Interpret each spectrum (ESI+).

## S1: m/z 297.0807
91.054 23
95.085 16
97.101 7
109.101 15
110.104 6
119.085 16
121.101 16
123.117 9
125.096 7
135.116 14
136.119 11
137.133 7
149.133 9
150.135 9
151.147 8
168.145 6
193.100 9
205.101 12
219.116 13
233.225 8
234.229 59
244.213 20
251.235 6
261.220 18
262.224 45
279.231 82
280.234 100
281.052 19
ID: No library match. Formula: undetermined. Small ions: 125.096 C8H13O+, 123.117 C9H15+, 97.101 C7H13+, 95.085 C7H11+, 91.054 C7H7+. Often a marker: 91.054 (benzyl or tropylium); isomers are possible. Elutes at 951 s.

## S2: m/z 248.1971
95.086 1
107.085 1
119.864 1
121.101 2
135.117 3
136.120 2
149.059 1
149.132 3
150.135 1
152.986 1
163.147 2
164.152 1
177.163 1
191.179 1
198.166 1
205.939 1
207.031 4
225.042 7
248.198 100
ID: Ion formula C14H27NNaO+; adduct and structure open. Another ion of the same compound would help confirm this. Elutes at 945 s.
Peak formulas, by exact mass: 248.198 C14H27NNaO+ precursor; 191.179 C14H23+ (H4NNaO lost); 177.163 C13H21+ (CH6NNaO lost); 163.147 C12H19+ (C2H8NNaO lost); 149.132 C11H17+ (C3H10NNaO lost); 135.117 C10H15+ (C4H12NNaO lost); 121.101 C9H13+ (C5H14NNaO lost); 107.085 C8H11+ (C6H16NNaO lost); 95.086 C7H11+ (C7H16NNaO lost)

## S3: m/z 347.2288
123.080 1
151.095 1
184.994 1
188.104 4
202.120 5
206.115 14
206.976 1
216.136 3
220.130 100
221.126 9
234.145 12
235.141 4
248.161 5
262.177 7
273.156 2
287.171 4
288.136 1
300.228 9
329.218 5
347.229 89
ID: Best ion formula, uncertain: C18H32N2NaO3+. Elutes at 909 s.
Peak formulas, by exact mass: 347.229 C18H32N2NaO3+ precursor; 329.218 C18H30N2NaO2+ (H2O lost); 262.177 C14H25NNaO2+ (C4H7NO lost); 248.161 C13H23NNaO2+ (C5H9NO lost); 235.141 C11H20N2NaO2+ (C7H12O lost); 234.145 C12H21NNaO2+ (C6H11NO lost); 221.126 C10H18N2NaO2+ (C8H14O lost); 220.130 C11H19NNaO2+ (C7H13NO lost); 206.115 C10H17NNaO2+ (C8H15NO lost); 202.120 C11H17NNaO+ (C7H15NO2 lost); 188.104 C10H15NNaO+ (C8H17NO2 lost)

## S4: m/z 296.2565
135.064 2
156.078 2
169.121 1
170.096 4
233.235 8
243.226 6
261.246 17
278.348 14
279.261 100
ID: Ion formula C18H34NO2+; adduct and structure open. This scan alone may not settle the call. Much of the strong signal is not assigned to this ion. Elutes at 873 s.

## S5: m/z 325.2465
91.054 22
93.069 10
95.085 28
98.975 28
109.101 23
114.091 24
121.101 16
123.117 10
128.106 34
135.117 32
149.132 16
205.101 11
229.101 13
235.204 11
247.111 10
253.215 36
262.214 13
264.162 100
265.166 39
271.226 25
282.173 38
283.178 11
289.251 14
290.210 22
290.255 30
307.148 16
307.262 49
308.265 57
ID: Best ion formula, uncertain: C18H33N2O3+. This scan alone may not settle the call. Elutes at 910 s.

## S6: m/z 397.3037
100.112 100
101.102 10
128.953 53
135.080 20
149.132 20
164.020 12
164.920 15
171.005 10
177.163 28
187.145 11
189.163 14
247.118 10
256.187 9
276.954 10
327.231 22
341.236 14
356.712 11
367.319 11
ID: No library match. Formula: undetermined. Small ions: 149.132 C11H17+, 135.080 C9H11O+, 100.112 C6H14N+. Elutes at 926 s.

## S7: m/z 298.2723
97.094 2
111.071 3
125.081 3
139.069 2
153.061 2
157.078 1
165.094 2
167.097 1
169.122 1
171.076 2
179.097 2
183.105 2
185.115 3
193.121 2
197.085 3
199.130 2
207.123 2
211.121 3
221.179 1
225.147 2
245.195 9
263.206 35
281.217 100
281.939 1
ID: Best ion formula, uncertain: C18H36NO2+. Much of the strong signal is not assigned to this ion. Elutes at 942 s.

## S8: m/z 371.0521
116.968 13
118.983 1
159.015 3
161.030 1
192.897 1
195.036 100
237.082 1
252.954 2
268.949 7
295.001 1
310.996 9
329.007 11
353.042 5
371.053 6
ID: Likely metal adduct ion. Elutes at 889 s.

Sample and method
Species: Homo sapiens
MS platform: LTQ Orbitrap Velos
Method: lipidomics, positive mode
Treatment: MERS-CoV delta4b mutant infection
Material: Calu-3 2B4 cells
Time: 7 hours
Project: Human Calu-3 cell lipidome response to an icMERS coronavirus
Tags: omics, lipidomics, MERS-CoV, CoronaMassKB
